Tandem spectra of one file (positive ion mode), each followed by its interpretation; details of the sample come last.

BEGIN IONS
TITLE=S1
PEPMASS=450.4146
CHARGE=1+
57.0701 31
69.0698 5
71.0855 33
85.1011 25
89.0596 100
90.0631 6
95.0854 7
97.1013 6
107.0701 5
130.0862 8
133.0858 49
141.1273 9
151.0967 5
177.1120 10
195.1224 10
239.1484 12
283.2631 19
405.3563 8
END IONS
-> [M+NH4]+ of C25H52O5; a weak lead is 2-[2-[2-(2-heptadecoxyethoxy)ethoxy]ethoxy]ethanol, CCCCCCCCCCCCCCCCCOCCOCCOCCOCCO or something close to it. (p = 0.63). Eluted at 510 s.
Peak formulas, by exact mass: m/z 57.0701 C4H9+; m/z 69.0698 C5H9+; m/z 71.0855 C5H11+; m/z 85.1011 C6H13+; m/z 95.0854 C7H11+; m/z 97.1013 C7H13+; m/z 107.0701 C4H11O3+; m/z 141.1273 C9H17O+; m/z 151.0967 C6H15O4+; m/z 195.1224 C8H19O5+; m/z 405.3563 C23H49O5+ loss of C2H7N
Possible structures for C25H52O5 [M+NH4]+ (probability): 2-[2-[2-(2-heptadecoxyethoxy)ethoxy]ethoxy]ethanol, CCCCCCCCCCCCCCCCCOCCOCCOCCOCCO 0.63; something else 0.37

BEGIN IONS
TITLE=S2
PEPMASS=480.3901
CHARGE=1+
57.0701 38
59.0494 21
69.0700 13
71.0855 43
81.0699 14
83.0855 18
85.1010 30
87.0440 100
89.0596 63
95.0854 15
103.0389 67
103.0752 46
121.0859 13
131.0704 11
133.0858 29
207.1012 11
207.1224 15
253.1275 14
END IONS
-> Likely formula C25H50O7 ([M+NH4]+, ion C25H54NO7+). This scan alone may not settle the call. (p = 0.74). Eluted at 503 s.
Peak formulas, by exact mass: m/z 57.0701 C4H9+; m/z 59.0494 C3H7O+; m/z 69.0700 C5H9+; m/z 71.0855 C5H11+; m/z 81.0699 C6H9+; m/z 83.0855 C6H11+; m/z 85.1010 C6H13+; m/z 87.0440 C4H7O2+; m/z 95.0854 C7H11+; m/z 103.0389 C4H7O3+; m/z 103.0752 C5H11O2+; m/z 121.0859 C5H13O3+; m/z 131.0704 C6H11O3+; m/z 207.1012 C12H15O3+; m/z 207.1224 C9H19O5+; m/z 253.1275 C10H21O7+
Possible structures for C25H50O7 [M+NH4]+ (probability): CCCCCCCCCCCCCOCCOCCOCCOCCOCCC(=O)OC 0.16; something else 0.84

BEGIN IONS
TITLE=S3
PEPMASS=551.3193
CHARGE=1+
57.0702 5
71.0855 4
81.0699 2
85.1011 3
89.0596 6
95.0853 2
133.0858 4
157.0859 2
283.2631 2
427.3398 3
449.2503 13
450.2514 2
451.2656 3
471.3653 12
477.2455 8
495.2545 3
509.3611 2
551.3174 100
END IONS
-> Best ion formula, uncertain: C28H48NaO9+. (p = 0.64). Eluted at 505 s.
Peak formulas, by exact mass: m/z 57.0702 C4H9+; m/z 71.0855 C5H11+; m/z 81.0699 C6H9+; m/z 85.1011 C6H13+; m/z 89.0596 C4H9O2+; m/z 95.0853 C7H11+; m/z 133.0858 C6H13O3+; m/z 157.0859 C8H13O3+; m/z 283.2631 C18H35O2+; m/z 449.2503 C23H38NaO7+; m/z 451.2656 C23H40NaO7+; m/z 477.2455 C24H38NaO8+ loss of C4H10O; m/z 495.2545 C24H40NaO9+ loss of C4H8; m/z 551.3174 C28H48NaO9+ precursor

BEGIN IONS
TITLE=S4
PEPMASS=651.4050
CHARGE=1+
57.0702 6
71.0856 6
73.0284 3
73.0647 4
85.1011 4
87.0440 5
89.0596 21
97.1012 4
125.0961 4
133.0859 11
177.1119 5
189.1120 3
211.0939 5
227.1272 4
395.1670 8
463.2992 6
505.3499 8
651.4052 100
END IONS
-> Best ion formula, uncertain: C34H60NaO10+. Eluted at 520 s.
Peak formulas, by exact mass: m/z 57.0702 C4H9+; m/z 71.0856 C5H11+; m/z 73.0284 C3H5O2+; m/z 73.0647 C4H9O+; m/z 85.1011 C6H13+; m/z 87.0440 C4H7O2+; m/z 97.1012 C7H13+; m/z 125.0961 C8H13O+; m/z 189.1120 C9H17O4+; m/z 211.0939 C9H16NaO4+; m/z 227.1272 C12H19O4+; m/z 395.1670 C18H28NaO8+; m/z 505.3499 C28H50NaO6+; m/z 651.4052 C34H60NaO10+ precursor

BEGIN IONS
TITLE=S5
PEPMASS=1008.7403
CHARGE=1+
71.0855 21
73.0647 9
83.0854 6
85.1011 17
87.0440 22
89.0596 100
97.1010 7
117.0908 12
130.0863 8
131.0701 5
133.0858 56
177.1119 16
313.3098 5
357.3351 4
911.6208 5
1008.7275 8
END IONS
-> [M+NH4]+ of C50H102O18; a weak lead is CCCCCCCCCCCCCCCCOCCOCCOCCOCCOCCOCCOCCOCCOCCOCCOCCOCCOCCOCCOCCOCCOCCO or something close to it. (p = 0.55). Eluted at 509 s.
Peak formulas, by exact mass: m/z 71.0855 C5H11+; m/z 73.0647 C4H9O+; m/z 83.0854 C6H11+; m/z 85.1011 C6H13+; m/z 87.0440 C4H7O2+; m/z 89.0596 C4H9O2+; m/z 97.1010 C7H13+; m/z 117.0908 C6H13O2+; m/z 131.0701 C6H11O3+; m/z 133.0858 C6H13O3+; m/z 177.1119 C8H17O4+; m/z 313.3098 C20H41O2+; m/z 357.3351 C22H45O3+; m/z 1008.7275 C50H106NO18+ precursor
Possible structures for C50H102O18 [M+NH4]+ (probability): CCCCCCCCCCCCCCCCOCCOCCOCCOCCOCCOCCOCCOCCOCCOCCOCCOCCOCCOCCOCCOCCOCCO 0.55; something else 0.45

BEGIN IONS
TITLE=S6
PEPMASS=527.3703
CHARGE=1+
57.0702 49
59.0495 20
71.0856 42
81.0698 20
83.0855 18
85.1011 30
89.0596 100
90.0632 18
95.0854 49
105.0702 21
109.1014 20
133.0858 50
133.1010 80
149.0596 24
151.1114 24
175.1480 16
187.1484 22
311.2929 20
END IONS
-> Best ion formula, uncertain: C33H51O5+. This scan alone may not settle the call. (p = 0.75). Eluted at 525 s.
Peak formulas, by exact mass: m/z 57.0702 C4H9+; m/z 59.0495 C3H7O+; m/z 71.0856 C5H11+; m/z 81.0698 C6H9+; m/z 83.0855 C6H11+; m/z 85.1011 C6H13+; m/z 95.0854 C7H11+; m/z 105.0702 C8H9+; m/z 109.1014 C8H13+; m/z 133.1010 C10H13+; m/z 149.0596 C9H9O2+; m/z 151.1114 C10H15O+; m/z 175.1480 C13H19+; m/z 187.1484 C14H19+

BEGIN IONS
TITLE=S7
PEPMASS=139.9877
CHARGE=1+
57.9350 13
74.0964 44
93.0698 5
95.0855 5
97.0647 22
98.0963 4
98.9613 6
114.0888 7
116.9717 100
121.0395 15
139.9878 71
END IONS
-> Likely inorganic or metal-containing ion. This scan alone may not settle the call. (p = 0.78). Eluted at 511 s.

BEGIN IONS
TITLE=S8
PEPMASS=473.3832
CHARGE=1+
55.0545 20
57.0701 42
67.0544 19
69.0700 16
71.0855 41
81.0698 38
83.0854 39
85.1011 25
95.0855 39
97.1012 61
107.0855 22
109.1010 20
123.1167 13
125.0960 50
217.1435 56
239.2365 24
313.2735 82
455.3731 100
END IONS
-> Best ion formula, uncertain: C27H53O6+. Eluted at 519 s.
Peak formulas, by exact mass: m/z 55.0545 C4H7+; m/z 57.0701 C4H9+; m/z 67.0544 C5H7+; m/z 69.0700 C5H9+; m/z 71.0855 C5H11+; m/z 81.0698 C6H9+; m/z 83.0854 C6H11+; m/z 85.1011 C6H13+; m/z 95.0855 C7H11+; m/z 97.1012 C7H13+; m/z 107.0855 C8H11+; m/z 109.1010 C8H13+; m/z 123.1167 C9H15+; m/z 125.0960 C8H13O+; m/z 217.1435 C11H21O4+; m/z 239.2365 C16H31O+; m/z 313.2735 C19H37O3+; m/z 455.3731 C27H51O5+ loss of H2O

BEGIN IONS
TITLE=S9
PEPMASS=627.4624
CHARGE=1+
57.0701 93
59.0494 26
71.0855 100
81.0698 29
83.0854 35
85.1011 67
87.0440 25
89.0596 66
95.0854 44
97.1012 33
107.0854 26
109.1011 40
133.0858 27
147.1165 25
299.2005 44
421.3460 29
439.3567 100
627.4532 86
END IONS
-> By mass alone: 147.1165 C11H15+, 133.0858 C6H13O3+, 109.1011 C8H13+, 107.0854 C8H11+, 97.1012 C7H13+, 95.0854 C7H11+, 89.0596 C4H9O2+, 87.0440 C4H7O2+, 85.1011 C6H13+, 83.0854 C6H11+, 81.0698 C6H9+, 71.0855 C5H11+, 59.0494 C3H7O+, 57.0701 C4H9+. Possible markers: 133.0858 (polyethylene glycol unit), 89.0596 (polyethylene glycol unit). Eluted at 523 s.

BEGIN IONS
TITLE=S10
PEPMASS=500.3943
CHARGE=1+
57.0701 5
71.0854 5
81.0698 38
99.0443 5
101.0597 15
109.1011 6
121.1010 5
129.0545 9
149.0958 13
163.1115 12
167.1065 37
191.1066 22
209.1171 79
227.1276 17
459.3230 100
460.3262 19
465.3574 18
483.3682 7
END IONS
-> Likely formula C28H50O6 ([M+NH4]+, ion C28H54NO6+). (p = 0.92). Eluted at 534 s.
Peak formulas, by exact mass: m/z 57.0701 C4H9+; m/z 71.0854 C5H11+; m/z 81.0698 C6H9+; m/z 99.0443 C5H7O2+; m/z 101.0597 C5H9O2+; m/z 109.1011 C8H13+; m/z 121.1010 C9H13+; m/z 129.0545 C6H9O3+; m/z 149.0958 C10H13O+; m/z 163.1115 C11H15O+; m/z 167.1065 C10H15O2+; m/z 191.1066 C12H15O2+; m/z 209.1171 C12H17O3+; m/z 227.1276 C12H19O4+; m/z 465.3574 C28H49O5+ loss of H2O + NH3; m/z 483.3682 C28H51O6+ loss of NH3

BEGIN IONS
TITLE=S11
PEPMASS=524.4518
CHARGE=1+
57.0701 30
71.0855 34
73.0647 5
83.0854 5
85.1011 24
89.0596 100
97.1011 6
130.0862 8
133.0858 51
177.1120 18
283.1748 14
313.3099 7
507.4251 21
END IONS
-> [M+NH4]+ of C28H58O7; a weak lead is CCCCCCCCCCCCCCCCOCCOCCOCCOCCOCCOCCO or something close to it. Likely class: Organooxygen compounds. (p = 0.65). Eluted at 525 s.
Peak formulas, by exact mass: m/z 57.0701 C4H9+; m/z 71.0855 C5H11+; m/z 73.0647 C4H9O+; m/z 83.0854 C6H11+; m/z 85.1011 C6H13+; m/z 97.1011 C7H13+; m/z 283.1748 C12H27O7+; m/z 507.4251 C28H59O7+ loss of NH3
Possible structures for C28H58O7 [M+NH4]+ (probability): CCCCCCCCCCCCCCCCOCCOCCOCCOCCOCCOCCO 0.65; something else 0.35

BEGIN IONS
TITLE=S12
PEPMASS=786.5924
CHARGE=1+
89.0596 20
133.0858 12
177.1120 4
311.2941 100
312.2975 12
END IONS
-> [M+NH4]+ of C40H80O13; a weak lead is CCCCCCCCCCCCCCCCCC(=O)OCCOCCOCCOCCOCCOCCOCCOCCOCCOCCOCCO or something close to it. (p = 0.68). Eluted at 534 s.
Peak formulas, by exact mass: m/z 89.0596 C4H9O2+; m/z 133.0858 C6H13O3+; m/z 177.1120 C8H17O4+; m/z 311.2941 C20H39O2+
Possible structures for C40H80O13 [M+NH4]+ (probability): CCCCCCCCCCCCCCCCCC(=O)OCCOCCOCCOCCOCCOCCOCCOCCOCCOCCOCCO 0.68; something else 0.32

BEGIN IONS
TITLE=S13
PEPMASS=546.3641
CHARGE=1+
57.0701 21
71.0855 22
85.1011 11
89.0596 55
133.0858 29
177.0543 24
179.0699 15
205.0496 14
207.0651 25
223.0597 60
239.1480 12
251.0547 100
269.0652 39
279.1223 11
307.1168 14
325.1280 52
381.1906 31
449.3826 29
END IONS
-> Best ion formula, uncertain: C25H56NO9S+. This scan alone may not settle the call. Eluted at 505 s.

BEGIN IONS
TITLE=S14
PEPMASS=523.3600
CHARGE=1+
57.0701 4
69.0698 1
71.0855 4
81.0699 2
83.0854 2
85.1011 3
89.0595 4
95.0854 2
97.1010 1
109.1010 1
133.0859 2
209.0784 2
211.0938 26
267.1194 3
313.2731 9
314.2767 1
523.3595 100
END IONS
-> Best ion formula, uncertain: C28H52NaO7+. Eluted at 510 s.
Peak formulas, by exact mass: m/z 57.0701 C4H9+; m/z 69.0698 C5H9+; m/z 71.0855 C5H11+; m/z 81.0699 C6H9+; m/z 83.0854 C6H11+; m/z 85.1011 C6H13+; m/z 95.0854 C7H11+; m/z 97.1010 C7H13+; m/z 109.1010 C8H13+; m/z 209.0784 C9H14NaO4+; m/z 211.0938 C9H16NaO4+; m/z 267.1194 C12H20NaO5+; m/z 313.2731 C19H37O3+; m/z 523.3595 C28H52NaO7+ precursor

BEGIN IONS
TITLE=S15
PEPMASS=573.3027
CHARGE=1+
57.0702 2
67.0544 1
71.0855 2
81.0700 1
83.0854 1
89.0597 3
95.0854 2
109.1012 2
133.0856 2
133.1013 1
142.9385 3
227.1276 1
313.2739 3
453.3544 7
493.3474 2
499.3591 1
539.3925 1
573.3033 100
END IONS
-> Neutral losses: SO3 to 493.3474. By mass alone: 133.1013 C10H13+, 133.0856 C6H13O3+, 109.1012 C8H13+, 95.0854 C7H11+, 89.0597 C4H9O2+, 83.0854 C6H11+, 81.0700 C6H9+, 71.0855 C5H11+, 67.0544 C5H7+, 57.0702 C4H9+. Possible markers: 133.0856 (polyethylene glycol unit), 89.0597 (polyethylene glycol unit). Eluted at 512 s.

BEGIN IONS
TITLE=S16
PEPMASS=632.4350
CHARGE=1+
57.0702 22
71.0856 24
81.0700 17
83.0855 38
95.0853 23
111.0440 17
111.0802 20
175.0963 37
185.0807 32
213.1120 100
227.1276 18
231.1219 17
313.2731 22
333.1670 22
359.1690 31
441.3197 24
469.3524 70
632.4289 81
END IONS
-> Ranked ion formulas (unconfirmed): C33H62NO10+, score 0.37. By mass alone: 111.0802 C7H11O+, 111.0440 C6H7O2+, 95.0853 C7H11+, 83.0855 C6H11+, 81.0700 C6H9+, 71.0856 C5H11+, 57.0702 C4H9+. Eluted at 512 s.

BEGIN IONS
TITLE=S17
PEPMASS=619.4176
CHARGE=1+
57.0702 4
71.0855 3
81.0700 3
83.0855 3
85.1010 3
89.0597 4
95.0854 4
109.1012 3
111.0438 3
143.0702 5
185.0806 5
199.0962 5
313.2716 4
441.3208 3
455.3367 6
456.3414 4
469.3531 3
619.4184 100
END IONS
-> Ranked ion formulas (unconfirmed): C34H60NaO8+, score 0.17. By mass alone: 143.0702 C7H11O3+, 111.0438 C6H7O2+, 109.1012 C8H13+, 95.0854 C7H11+, 89.0597 C4H9O2+, 85.1010 C6H13+, 83.0855 C6H11+, 81.0700 C6H9+, 71.0855 C5H11+, 57.0702 C4H9+. Possible markers: 89.0597 (polyethylene glycol unit). Eluted at 503 s.

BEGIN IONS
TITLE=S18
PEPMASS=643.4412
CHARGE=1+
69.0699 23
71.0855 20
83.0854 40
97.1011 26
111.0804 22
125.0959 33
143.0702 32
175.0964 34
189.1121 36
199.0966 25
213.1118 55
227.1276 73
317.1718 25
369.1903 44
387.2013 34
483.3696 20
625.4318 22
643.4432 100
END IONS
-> Best ion formula, uncertain: C35H63O10+. Eluted at 526 s.
Peak formulas, by exact mass: m/z 69.0699 C5H9+; m/z 71.0855 C5H11+; m/z 83.0854 C6H11+; m/z 97.1011 C7H13+; m/z 111.0804 C7H11O+; m/z 125.0959 C8H13O+; m/z 143.0702 C7H11O3+; m/z 175.0964 C8H15O4+; m/z 189.1121 C9H17O4+; m/z 199.0966 C10H15O4+; m/z 213.1118 C11H17O4+; m/z 227.1276 C12H19O4+; m/z 369.1903 C19H29O7+; m/z 387.2013 C19H31O8+; m/z 625.4318 C35H61O9+ loss of H2O; m/z 643.4432 C35H63O10+ precursor

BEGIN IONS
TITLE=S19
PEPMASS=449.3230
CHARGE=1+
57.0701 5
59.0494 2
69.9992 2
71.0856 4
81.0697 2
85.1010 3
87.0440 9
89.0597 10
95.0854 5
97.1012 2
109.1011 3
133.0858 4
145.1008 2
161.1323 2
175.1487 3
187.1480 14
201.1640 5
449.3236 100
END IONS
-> Best ion formula, uncertain: C25H46NaO5+. This scan alone may not settle the call. (p = 0.76). Eluted at 523 s.
Peak formulas, by exact mass: m/z 57.0701 C4H9+; m/z 59.0494 C3H7O+; m/z 71.0856 C5H11+; m/z 81.0697 C6H9+; m/z 85.1010 C6H13+; m/z 87.0440 C4H7O2+; m/z 95.0854 C7H11+; m/z 97.1012 C7H13+; m/z 109.1011 C8H13+; m/z 145.1008 C11H13+; m/z 161.1323 C12H17+; m/z 175.1487 C13H19+; m/z 187.1480 C14H19+; m/z 201.1640 C15H21+; m/z 449.3236 C25H46NaO5+ precursor

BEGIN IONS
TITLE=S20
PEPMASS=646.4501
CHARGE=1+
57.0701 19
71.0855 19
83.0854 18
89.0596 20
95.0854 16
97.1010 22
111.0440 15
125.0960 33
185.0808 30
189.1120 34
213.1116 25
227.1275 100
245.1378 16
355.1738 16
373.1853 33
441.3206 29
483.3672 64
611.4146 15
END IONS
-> Best ion formula, uncertain: C34H64NO10+. Eluted at 520 s.
Peak formulas, by exact mass: m/z 57.0701 C4H9+; m/z 71.0855 C5H11+; m/z 83.0854 C6H11+; m/z 95.0854 C7H11+; m/z 97.1010 C7H13+; m/z 111.0440 C6H7O2+; m/z 125.0960 C8H13O+; m/z 185.0808 C9H13O4+; m/z 189.1120 C9H17O4+; m/z 213.1116 C11H17O4+; m/z 227.1275 C12H19O4+; m/z 245.1378 C12H21O5+; m/z 355.1738 C18H27O7+; m/z 373.1853 C18H29O8+; m/z 441.3206 C25H45O6+; m/z 483.3672 C28H51O6+; m/z 611.4146 C34H59O9+ loss of H2O + NH3

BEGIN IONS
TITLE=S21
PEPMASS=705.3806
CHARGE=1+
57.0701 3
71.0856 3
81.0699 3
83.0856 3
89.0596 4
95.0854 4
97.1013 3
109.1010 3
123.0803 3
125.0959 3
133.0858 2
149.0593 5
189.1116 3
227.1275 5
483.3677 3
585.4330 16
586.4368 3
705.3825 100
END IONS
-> By mass alone: 133.0858 C6H13O3+, 125.0959 C8H13O+, 123.0803 C8H11O+, 109.1010 C8H13+, 97.1013 C7H13+, 95.0854 C7H11+, 89.0596 C4H9O2+, 83.0856 C6H11+, 81.0699 C6H9+, 71.0856 C5H11+, 57.0701 C4H9+. Possible markers: 89.0596 (polyethylene glycol unit). Eluted at 509 s.

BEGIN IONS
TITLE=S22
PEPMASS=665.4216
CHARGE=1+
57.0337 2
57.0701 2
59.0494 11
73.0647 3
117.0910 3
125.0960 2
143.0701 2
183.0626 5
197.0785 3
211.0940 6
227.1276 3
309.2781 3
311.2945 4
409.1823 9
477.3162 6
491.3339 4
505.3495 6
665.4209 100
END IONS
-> Best ion formula, uncertain: C35H62NaO10+. Eluted at 527 s.
Peak formulas, by exact mass: m/z 57.0337 C3H5O+; m/z 57.0701 C4H9+; m/z 59.0494 C3H7O+; m/z 73.0647 C4H9O+; m/z 117.0910 C6H13O2+; m/z 125.0960 C8H13O+; m/z 143.0701 C7H11O3+; m/z 183.0626 C7H12NaO4+; m/z 197.0785 C8H14NaO4+; m/z 211.0940 C9H16NaO4+; m/z 227.1276 C12H19O4+; m/z 309.2781 C20H37O2+; m/z 311.2945 C20H39O2+; m/z 409.1823 C19H30NaO8+; m/z 491.3339 C27H48NaO6+; m/z 505.3495 C28H50NaO6+; m/z 665.4209 C35H62NaO10+ precursor

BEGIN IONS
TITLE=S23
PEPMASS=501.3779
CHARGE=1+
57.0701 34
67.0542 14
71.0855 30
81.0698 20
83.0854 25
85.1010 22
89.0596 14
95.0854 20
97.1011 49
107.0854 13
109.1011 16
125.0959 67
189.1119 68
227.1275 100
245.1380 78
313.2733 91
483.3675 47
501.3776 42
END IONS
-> Best ion formula, uncertain: C28H53O7+. Eluted at 513 s.
Peak formulas, by exact mass: m/z 57.0701 C4H9+; m/z 67.0542 C5H7+; m/z 71.0855 C5H11+; m/z 81.0698 C6H9+; m/z 83.0854 C6H11+; m/z 85.1010 C6H13+; m/z 95.0854 C7H11+; m/z 97.1011 C7H13+; m/z 107.0854 C8H11+; m/z 109.1011 C8H13+; m/z 125.0959 C8H13O+; m/z 189.1119 C9H17O4+; m/z 227.1275 C12H19O4+; m/z 245.1380 C12H21O5+; m/z 313.2733 C19H37O3+; m/z 483.3675 C28H51O6+ loss of H2O; m/z 501.3776 C28H53O7+ precursor

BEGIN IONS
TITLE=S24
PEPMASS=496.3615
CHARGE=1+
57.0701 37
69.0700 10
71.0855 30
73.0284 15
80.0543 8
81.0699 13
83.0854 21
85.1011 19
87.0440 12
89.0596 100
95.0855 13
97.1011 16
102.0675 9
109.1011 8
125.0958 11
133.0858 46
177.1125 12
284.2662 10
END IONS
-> Ranked ion formulas (unconfirmed): C28H50NO6+, score 0.27. By mass alone: 133.0858 C6H13O3+, 125.0958 C8H13O+, 109.1011 C8H13+, 97.1011 C7H13+, 95.0855 C7H11+, 89.0596 C4H9O2+, 87.0440 C4H7O2+, 85.1011 C6H13+, 83.0854 C6H11+, 81.0699 C6H9+, 73.0284 C3H5O2+, 71.0855 C5H11+, 69.0700 C5H9+, 57.0701 C4H9+. Possible markers: 133.0858 (polyethylene glycol unit), 89.0596 (polyethylene glycol unit). Eluted at 508 s.

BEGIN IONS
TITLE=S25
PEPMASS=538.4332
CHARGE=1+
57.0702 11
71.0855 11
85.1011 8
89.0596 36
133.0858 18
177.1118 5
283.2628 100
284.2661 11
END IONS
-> [M+NH4]+ of C28H56O8; a weak lead is CCCCCCCCCCCCCCCC(=O)OCCOCCOCCOCCOCCOCCO or something close to it. (p = 0.57). Eluted at 503 s.
Peak formulas, by exact mass: m/z 57.0702 C4H9+; m/z 71.0855 C5H11+; m/z 85.1011 C6H13+; m/z 283.2628 C18H35O2+
Possible structures for C28H56O8 [M+NH4]+ (probability): CCCCCCCCCCCCCCCC(=O)OCCOCCOCCOCCOCCOCCO 0.57; something else 0.43

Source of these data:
Source given for the study: built environment
Acquired on: Q Exactive
Preparation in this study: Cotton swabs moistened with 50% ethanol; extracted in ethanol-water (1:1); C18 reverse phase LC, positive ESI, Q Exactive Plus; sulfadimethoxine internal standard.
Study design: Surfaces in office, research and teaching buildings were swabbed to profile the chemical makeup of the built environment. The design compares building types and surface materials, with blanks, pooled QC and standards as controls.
Surface location: floor_Office
Setting: research building
Method: C18 positive ESI Q Exactive Plus
Material: linoleum surface swab
Extract: 50% ethanol
Dataset: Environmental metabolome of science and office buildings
